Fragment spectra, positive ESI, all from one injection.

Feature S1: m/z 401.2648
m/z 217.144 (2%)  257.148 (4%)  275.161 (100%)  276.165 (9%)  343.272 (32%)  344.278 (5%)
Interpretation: Candidate ion formulas, none certain: C20H37N2O6+ (91% of fragment height). RT = 665 s

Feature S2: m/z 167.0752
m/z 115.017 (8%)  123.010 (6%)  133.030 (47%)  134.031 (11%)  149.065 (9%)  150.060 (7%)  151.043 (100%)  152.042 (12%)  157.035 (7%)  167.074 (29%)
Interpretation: Probably not a sample metabolite as such: calcium adduct ion, CaC8H15O+. Confidence 0.55. RT = 561 s

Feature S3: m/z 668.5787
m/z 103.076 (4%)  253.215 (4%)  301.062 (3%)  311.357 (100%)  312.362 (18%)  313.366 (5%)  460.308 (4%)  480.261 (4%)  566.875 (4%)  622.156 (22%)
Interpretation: Candidate ion formulas, none certain: C40H78NO6+ (54% of fragment height). RT = 884 s

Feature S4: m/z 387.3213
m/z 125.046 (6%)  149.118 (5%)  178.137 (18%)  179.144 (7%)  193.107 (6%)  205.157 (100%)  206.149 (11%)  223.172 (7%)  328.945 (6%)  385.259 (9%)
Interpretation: Candidate ion formulas, none certain: C21H43N2O4+ (50% of fragment height). RT = 589 s

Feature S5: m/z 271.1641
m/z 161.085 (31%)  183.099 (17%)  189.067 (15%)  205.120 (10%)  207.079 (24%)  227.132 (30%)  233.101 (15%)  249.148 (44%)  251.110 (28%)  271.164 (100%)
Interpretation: Ion formula probably C13H23N2O4+. A better scan would help confirm this. Much of the strong signal is not assigned to this ion. RT = 531 s

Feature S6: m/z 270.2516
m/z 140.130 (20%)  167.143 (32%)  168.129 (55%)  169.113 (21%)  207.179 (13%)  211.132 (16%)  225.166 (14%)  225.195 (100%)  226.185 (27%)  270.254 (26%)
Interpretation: Precursor loses C2H7N to 225.195. RT = 1199 s

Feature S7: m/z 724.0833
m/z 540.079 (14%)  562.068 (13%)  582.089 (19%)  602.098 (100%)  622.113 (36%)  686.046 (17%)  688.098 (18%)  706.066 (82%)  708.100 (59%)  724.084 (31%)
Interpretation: Precursor loses H2O to 706.066. RT = 60 s

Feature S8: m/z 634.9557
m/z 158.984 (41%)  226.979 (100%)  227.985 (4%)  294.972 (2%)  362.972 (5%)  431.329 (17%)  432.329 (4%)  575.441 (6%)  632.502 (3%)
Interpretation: Reads as inorganic or metal-containing ion. Confidence 0.80. RT = 1215 s

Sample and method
Species named by the depositors: Colostethus panamansis
Acquired on: maXis
Run details: setting: ventral skin; medium: R2A broth; extract: ethyl acetate
Project: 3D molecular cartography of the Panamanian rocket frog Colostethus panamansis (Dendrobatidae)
Tags: Colostethus panamansis, 3D molecular cartography, skin-associated bacteria
MassIVE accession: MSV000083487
